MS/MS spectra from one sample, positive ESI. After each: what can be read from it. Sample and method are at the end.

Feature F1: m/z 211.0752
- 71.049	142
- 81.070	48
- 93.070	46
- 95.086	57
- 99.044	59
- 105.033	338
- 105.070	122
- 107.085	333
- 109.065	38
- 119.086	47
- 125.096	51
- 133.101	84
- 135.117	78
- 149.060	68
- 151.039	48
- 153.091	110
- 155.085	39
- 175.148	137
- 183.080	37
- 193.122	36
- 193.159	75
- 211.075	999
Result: C14H11O2+; most likely C14H10O2 as [M+H]+. No structure assigned. Observed at 3.1 min.

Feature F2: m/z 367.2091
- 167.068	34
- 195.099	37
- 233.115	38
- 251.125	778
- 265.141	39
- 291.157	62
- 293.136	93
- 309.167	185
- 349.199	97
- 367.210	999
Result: C18H32NaO6+; most likely C18H32O6 as [M+Na]+. No structure assigned. Estimated probability 0.88. Observed at 3.1 min.
Assigned peaks: 167.068 C7H12NaO3+ | 195.099 C9H16NaO3+ | 233.115 C12H18NaO3+ | 251.125 C12H20NaO4+ | 265.141 C13H22NaO4+ | 291.157 C15H24NaO4+ loss of C3H8O2 | 293.136 C14H22NaO5+ loss of C4H10O | 309.167 C15H26NaO5+ loss of C3H6O | 349.199 C18H30NaO5+ loss of H2O | 367.210 C18H32NaO6+ precursor

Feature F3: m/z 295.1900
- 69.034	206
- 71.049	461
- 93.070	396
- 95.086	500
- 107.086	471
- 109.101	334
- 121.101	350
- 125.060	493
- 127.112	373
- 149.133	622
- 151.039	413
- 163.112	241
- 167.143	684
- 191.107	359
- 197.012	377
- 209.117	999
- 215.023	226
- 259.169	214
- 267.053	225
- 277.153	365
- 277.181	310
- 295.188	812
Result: C17H27O4+; most likely C17H26O4 as [M+H]+. No structure assigned. Estimated probability 0.72. Observed at 3.2 min.
Assigned peaks: 69.034 C4H5O+ | 71.049 C4H7O+ | 93.070 C7H9+ | 95.086 C7H11+ | 107.086 C8H11+ | 109.101 C8H13+ | 121.101 C9H13+ | 125.060 C7H9O2+ | 127.112 C8H15O+ | 149.133 C11H17+ | 151.039 C8H7O3+ | 163.112 C11H15O+ | 167.143 C11H19O+ | 191.107 C12H15O2+ | 209.117 C12H17O3+ loss of C5H10O | 259.169 C17H23O2+ loss of 2 H2O | 277.181 C17H25O3+ loss of H2O | 295.188 C17H27O4+ precursor

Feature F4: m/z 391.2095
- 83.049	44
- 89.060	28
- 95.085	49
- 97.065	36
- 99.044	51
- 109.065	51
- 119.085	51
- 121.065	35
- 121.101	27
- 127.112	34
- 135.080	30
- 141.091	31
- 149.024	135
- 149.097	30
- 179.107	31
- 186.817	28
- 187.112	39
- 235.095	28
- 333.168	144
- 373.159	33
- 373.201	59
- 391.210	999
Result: Best ion formula, uncertain: C20H32NaO6+. Estimated probability 0.68. Observed at 3.2 min.
Assigned peaks: 83.049 C5H7O+ | 89.060 C4H9O2+ | 95.085 C7H11+ | 97.065 C6H9O+ | 99.044 C5H7O2+ | 109.065 C7H9O+ | 119.085 C9H11+ | 121.065 C8H9O+ | 121.101 C9H13+ | 127.112 C8H15O+ | 135.080 C9H11O+ | 141.091 C8H13O2+ | 149.024 C8H5O3+ | 149.097 C10H13O+ | 179.107 C11H15O2+ | 187.112 C13H15O+ | 333.168 C17H26NaO5+ loss of C3H6O | 391.210 C20H32NaO6+ precursor

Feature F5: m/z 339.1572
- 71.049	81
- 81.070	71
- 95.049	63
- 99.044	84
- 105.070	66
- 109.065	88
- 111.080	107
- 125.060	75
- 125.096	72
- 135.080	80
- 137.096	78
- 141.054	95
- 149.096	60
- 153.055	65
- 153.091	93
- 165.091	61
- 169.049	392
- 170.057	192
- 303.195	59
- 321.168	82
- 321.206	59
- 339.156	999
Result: Small ions: 169.049 C8H9O4+, 153.055 C8H9O3+, 149.096 C10H13O+, 141.054 C7H9O3+, 137.096 C9H13O+, 125.096 C8H13O+, 125.060 C7H9O2+, 111.080 C7H11O+, 109.065 C7H9O+, 105.070 C8H9+, 99.044 C5H7O2+, 95.049 C6H7O+, 81.070 C6H9+, 71.049 C4H7O+. Observed at 3.3 min.

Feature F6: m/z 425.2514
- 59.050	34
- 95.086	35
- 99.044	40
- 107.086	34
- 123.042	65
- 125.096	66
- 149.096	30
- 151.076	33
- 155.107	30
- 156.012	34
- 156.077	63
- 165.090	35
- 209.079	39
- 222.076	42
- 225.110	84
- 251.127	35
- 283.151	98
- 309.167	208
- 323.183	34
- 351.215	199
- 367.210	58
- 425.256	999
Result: Small ions: 156.077 C6H10N3O2+, 155.107 C9H15O2+, 149.096 C10H13O+, 125.096 C8H13O+, 107.086 C8H11+, 99.044 C5H7O2+, 95.086 C7H11+, 59.050 C3H7O+. Observed at 3.3 min.

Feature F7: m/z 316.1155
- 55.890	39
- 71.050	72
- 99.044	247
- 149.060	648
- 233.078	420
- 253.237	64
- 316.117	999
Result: Formula candidates: C10H23NO8P+ 0.75; C15H19NNaO5+ 0.12. Assuming C10H23NO8P+: fragments: 233.078 C6H18O7P+, 149.060 C9H9O2+, 99.044 C5H7O2+, 71.050 C4H7O+. Observed at 3.3 min.

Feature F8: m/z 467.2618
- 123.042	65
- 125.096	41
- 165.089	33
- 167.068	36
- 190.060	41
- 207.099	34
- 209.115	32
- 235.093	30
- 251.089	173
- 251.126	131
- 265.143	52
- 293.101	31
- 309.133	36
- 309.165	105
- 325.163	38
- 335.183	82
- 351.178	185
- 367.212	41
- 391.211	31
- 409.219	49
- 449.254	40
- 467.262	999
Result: C23H40NaO8+; most likely C23H40O8 as [M+Na]+. No structure assigned. Estimated probability 0.86. Observed at 3.3 min.
Assigned peaks: 123.042 C5H8NaO2+ | 125.096 C8H13O+ | 165.089 C8H14NaO2+ | 167.068 C7H12NaO3+ | 190.060 C9H11NaO3+• | 207.099 C10H16NaO3+ | 209.115 C10H18NaO3+ | 235.093 C11H16NaO4+ | 251.089 C11H16NaO5+ | 251.126 C12H20NaO4+ | 265.143 C15H21O4+ | 325.163 C15H26NaO6+ | 335.183 C17H28NaO5+ | 351.178 C17H28NaO6+ | 367.212 C20H31O6+ | 467.262 C23H40NaO8+ precursor

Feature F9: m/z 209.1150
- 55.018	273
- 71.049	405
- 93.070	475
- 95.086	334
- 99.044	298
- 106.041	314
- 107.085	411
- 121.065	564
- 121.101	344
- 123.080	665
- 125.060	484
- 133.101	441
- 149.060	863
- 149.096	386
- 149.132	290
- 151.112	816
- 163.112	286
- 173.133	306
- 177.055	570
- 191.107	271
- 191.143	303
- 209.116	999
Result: Best ion formula, uncertain: C10H18NaO3+. This spectrum alone may not be enough to confirm it. Estimated probability 0.73. Observed at 3.3 min.
Assigned peaks: 55.018 C3H3O+ | 71.049 C4H7O+ | 93.070 C7H9+ | 95.086 C7H11+ | 99.044 C5H7O2+ | 107.085 C8H11+ | 121.065 C8H9O+ loss of C2H9NaO2 | 121.101 C9H13+ loss of CH5NaO3 | 123.080 C8H11O+ loss of C2H7NaO2 | 125.060 C7H9O2+ loss of C3H9NaO | 133.101 C10H13+ loss of H5NaO3 | 149.096 C10H13O+ loss of H5NaO2 | 151.112 C10H15O+ loss of H3NaO2 | 209.116 C10H18NaO3+ precursor

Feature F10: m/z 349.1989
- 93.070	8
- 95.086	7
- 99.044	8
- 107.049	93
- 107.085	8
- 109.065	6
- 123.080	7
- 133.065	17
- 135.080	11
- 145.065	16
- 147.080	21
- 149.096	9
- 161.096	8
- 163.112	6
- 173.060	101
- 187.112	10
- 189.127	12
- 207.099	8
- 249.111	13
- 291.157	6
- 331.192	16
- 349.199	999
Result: Best ion formula, uncertain: C18H30NaO5+. This spectrum alone may not be enough to confirm it. Estimated probability 0.63. Observed at 3.3 min.
Assigned peaks: 93.070 C7H9+ | 95.086 C7H11+ | 99.044 C5H7O2+ | 107.049 C7H7O+ | 107.085 C8H11+ | 109.065 C7H9O+ | 123.080 C8H11O+ | 133.065 C9H9O+ | 135.080 C9H11O+ | 145.065 C10H9O+ | 147.080 C10H11O+ | 149.096 C10H13O+ | 161.096 C11H13O+ | 163.112 C11H15O+ | 173.060 C11H9O2+ | 187.112 C13H15O+ | 189.127 C13H17O+ | 207.099 C10H16NaO3+ | 291.157 C15H24NaO4+ loss of C3H6O | 349.199 C18H30NaO5+ precursor

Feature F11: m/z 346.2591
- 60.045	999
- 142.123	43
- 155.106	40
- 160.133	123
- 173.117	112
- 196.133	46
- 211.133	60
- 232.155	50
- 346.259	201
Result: Best ion formula, uncertain: C18H36NO5+. This scan alone may not settle the call. Estimated probability 0.86. Observed at 3.4 min.
Assigned peaks: 155.106 C9H15O2+ | 160.133 C8H18NO2+ | 173.117 C9H17O3+ | 232.155 C11H22NO4+ | 346.259 C18H36NO5+ precursor

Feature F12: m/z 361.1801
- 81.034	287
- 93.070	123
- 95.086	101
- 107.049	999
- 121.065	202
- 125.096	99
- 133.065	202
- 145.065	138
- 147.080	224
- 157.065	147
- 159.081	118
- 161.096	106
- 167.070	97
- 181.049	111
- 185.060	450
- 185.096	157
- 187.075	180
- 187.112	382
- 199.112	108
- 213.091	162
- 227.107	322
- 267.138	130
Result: Best ion formula, uncertain: C16H29N2O5S+. Another ion of the same compound would help confirm this. Estimated probability 0.54. Observed at 3.4 min.
Assigned peaks: 81.034 C5H5O+ | 93.070 C7H9+ | 95.086 C7H11+ | 107.049 C7H7O+ | 121.065 C8H9O+ | 125.096 C8H13O+ | 133.065 C9H9O+ | 145.065 C10H9O+ | 147.080 C10H11O+ | 157.065 C11H9O+ | 159.081 C11H11O+ | 161.096 C11H13O+ | 167.070 C9H11O3+ | 181.049 C9H9O4+ | 185.096 C13H13O+ | 187.075 C12H11O2+ | 187.112 C13H15O+ | 199.112 C14H15O+

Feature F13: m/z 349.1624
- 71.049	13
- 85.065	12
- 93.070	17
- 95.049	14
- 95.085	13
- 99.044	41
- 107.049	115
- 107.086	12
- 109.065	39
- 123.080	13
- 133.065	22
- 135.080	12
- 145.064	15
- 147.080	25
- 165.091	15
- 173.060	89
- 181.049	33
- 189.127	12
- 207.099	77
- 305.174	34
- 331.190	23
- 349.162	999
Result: Best ion formula, uncertain: C17H26NaO6+. Another ion of the same compound would help confirm this. Estimated probability 0.90. Observed at 3.4 min.
Assigned peaks: 71.049 C4H7O+ | 85.065 C5H9O+ | 93.070 C7H9+ | 95.049 C6H7O+ | 95.085 C7H11+ | 99.044 C5H7O2+ | 107.049 C7H7O+ | 107.086 C8H11+ | 109.065 C7H9O+ | 123.080 C8H11O+ | 133.065 C9H9O+ | 135.080 C9H11O+ | 145.064 C10H9O+ | 147.080 C10H11O+ | 165.091 C10H13O2+ | 173.060 C11H9O2+ | 181.049 C9H9O4+ | 189.127 C13H17O+ | 207.099 C10H16NaO3+ | 349.162 C17H26NaO6+ precursor

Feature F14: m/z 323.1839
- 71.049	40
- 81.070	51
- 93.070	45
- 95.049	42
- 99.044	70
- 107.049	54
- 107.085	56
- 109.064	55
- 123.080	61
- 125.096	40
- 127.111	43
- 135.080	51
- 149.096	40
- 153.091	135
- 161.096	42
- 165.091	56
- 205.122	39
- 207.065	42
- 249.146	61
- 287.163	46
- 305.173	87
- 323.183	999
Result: Neutral losses: H2O to 305.173, 2 H2O to 287.163. Small ions: 153.091 C9H13O2+, 149.096 C10H13O+, 135.080 C9H11O+, 127.111 C8H15O+, 125.096 C8H13O+, 107.085 C8H11+, 107.049 C7H7O+, 99.044 C5H7O2+, 95.049 C6H7O+, 93.070 C7H9+, 81.070 C6H9+, 71.049 C4H7O+. Observed at 3.4 min.

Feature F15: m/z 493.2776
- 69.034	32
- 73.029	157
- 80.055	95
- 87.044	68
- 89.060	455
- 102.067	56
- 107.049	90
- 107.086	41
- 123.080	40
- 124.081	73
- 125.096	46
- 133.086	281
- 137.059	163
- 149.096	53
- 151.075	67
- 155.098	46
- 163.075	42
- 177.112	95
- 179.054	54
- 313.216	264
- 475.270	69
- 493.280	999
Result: Small ions: 149.096 C10H13O+, 133.086 C6H13O3+, 125.096 C8H13O+, 107.086 C8H11+, 107.049 C7H7O+, 89.060 C4H9O2+, 87.044 C4H7O2+, 73.029 C3H5O2+. Commonly read as 133.086 (polyethylene glycol unit), 89.060 (polyethylene glycol unit), though other structures fit. Observed at 3.4 min.

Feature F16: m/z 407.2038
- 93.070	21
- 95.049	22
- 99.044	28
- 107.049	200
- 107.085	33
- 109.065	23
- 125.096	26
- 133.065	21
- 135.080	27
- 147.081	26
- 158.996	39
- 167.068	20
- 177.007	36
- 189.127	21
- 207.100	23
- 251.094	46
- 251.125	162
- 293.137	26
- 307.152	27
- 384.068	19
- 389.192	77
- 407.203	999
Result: Best ion formula, uncertain: C20H32NaO7+. Estimated probability 0.81. Observed at 3.5 min.
Assigned peaks: 93.070 C7H9+ | 95.049 C6H7O+ | 99.044 C5H7O2+ | 107.049 C7H7O+ | 107.085 C8H11+ | 109.065 C7H9O+ | 125.096 C8H13O+ | 133.065 C9H9O+ | 135.080 C9H11O+ | 147.081 C10H11O+ | 167.068 C7H12NaO3+ | 189.127 C13H17O+ | 251.125 C12H20NaO4+ | 293.137 C14H22NaO5+ | 307.152 C15H24NaO5+ | 407.203 C20H32NaO7+ precursor

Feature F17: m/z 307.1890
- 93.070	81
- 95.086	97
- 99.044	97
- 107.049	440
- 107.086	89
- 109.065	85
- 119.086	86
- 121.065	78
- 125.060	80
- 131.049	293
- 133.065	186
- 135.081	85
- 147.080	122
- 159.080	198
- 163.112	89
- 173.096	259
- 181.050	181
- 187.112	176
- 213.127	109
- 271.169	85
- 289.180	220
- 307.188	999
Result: Neutral losses: H2O to 289.180, 2 H2O to 271.169. Small ions: 163.112 C11H15O+, 135.081 C9H11O+, 125.060 C7H9O2+, 121.065 C8H9O+, 119.086 C9H11+, 109.065 C7H9O+, 107.086 C8H11+, 107.049 C7H7O+, 99.044 C5H7O2+, 95.086 C7H11+, 93.070 C7H9+. Observed at 3.5 min.

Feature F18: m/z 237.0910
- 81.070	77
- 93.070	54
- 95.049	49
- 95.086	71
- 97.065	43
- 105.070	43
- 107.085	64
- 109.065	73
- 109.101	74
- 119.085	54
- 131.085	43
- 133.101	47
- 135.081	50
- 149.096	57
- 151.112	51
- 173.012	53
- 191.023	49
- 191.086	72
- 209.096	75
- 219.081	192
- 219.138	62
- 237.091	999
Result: Composition C16H13O2+; not identified further. Observed at 3.5 min.

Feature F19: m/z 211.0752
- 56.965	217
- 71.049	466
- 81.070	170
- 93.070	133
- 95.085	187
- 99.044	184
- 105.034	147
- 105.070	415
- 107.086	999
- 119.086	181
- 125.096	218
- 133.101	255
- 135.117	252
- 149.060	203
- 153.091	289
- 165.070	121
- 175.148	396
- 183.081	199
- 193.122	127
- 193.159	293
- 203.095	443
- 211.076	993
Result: Composition C14H11O2+; not identified further. Observed at 3.5 min.

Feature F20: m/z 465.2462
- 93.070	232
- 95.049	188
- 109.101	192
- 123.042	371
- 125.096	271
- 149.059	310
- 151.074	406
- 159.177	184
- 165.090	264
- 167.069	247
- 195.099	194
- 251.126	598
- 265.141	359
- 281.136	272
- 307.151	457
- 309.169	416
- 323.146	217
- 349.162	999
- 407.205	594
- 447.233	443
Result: Best ion formula, uncertain: C23H38NaO8+. This scan alone may not settle the call. Estimated probability 0.77. Observed at 3.5 min.
Assigned peaks: 93.070 C7H9+ | 95.049 C6H7O+ | 109.101 C8H13+ | 123.042 C5H8NaO2+ | 125.096 C8H13O+ | 151.074 C7H12NaO2+ | 167.069 C9H11O3+ | 195.099 C9H16NaO3+ | 251.126 C12H20NaO4+ | 265.141 C13H22NaO4+ | 281.136 C13H22NaO5+ | 307.151 C15H24NaO5+ | 309.169 C17H25O5+ | 323.146 C15H24NaO6+ | 349.162 C17H26NaO6+ | 407.205 C20H32NaO7+ loss of C3H6O

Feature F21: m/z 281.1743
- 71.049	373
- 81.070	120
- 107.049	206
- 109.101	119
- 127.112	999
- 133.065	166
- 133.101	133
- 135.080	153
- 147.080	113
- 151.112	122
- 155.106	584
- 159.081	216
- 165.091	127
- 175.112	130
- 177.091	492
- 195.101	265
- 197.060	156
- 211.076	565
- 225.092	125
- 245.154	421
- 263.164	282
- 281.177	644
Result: Neutral losses: H2O to 263.164, 2 H2O to 245.154. Small ions: 165.091 C10H13O2+, 155.106 C9H15O2+, 151.112 C10H15O+, 135.080 C9H11O+, 133.101 C10H13+, 133.065 C9H9O+, 127.112 C8H15O+, 109.101 C8H13+, 107.049 C7H7O+, 81.070 C6H9+, 71.049 C4H7O+. Observed at 3.5 min.

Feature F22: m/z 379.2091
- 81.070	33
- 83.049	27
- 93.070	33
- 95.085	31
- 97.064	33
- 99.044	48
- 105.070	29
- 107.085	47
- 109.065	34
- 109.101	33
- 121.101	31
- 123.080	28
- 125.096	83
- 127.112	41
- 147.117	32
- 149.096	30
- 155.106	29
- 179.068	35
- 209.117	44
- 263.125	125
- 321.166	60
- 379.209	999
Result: Best ion formula, uncertain: C19H32NaO6+. This scan alone may not settle the call. Estimated probability 0.86. Observed at 3.5 min.
Assigned peaks: 81.070 C6H9+ | 83.049 C5H7O+ | 93.070 C7H9+ | 95.085 C7H11+ | 97.064 C6H9O+ | 99.044 C5H7O2+ | 105.070 C8H9+ | 107.085 C8H11+ | 109.065 C7H9O+ | 109.101 C8H13+ | 121.101 C9H13+ | 123.080 C8H11O+ | 125.096 C8H13O+ | 127.112 C8H15O+ | 147.117 C11H15+ | 149.096 C10H13O+ | 155.106 C9H15O2+ | 179.068 C8H12NaO3+ | 209.117 C12H17O3+ | 263.125 C13H20NaO4+ | 379.209 C19H32NaO6+ precursor

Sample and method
Organism: Homo sapiens
Mass spectrometer: Q Exactive
Preparation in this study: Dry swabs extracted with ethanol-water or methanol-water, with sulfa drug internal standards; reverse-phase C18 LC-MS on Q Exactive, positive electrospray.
Material: skin swab
Time: day 34
Clinical group: Staphylococcus aureus device infection
Treatment: bacteriophage therapy with antibiotics
Extract: ethanol-water (1:1)
Method: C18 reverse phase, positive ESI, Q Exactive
Data set: Bacteriophage
Keywords: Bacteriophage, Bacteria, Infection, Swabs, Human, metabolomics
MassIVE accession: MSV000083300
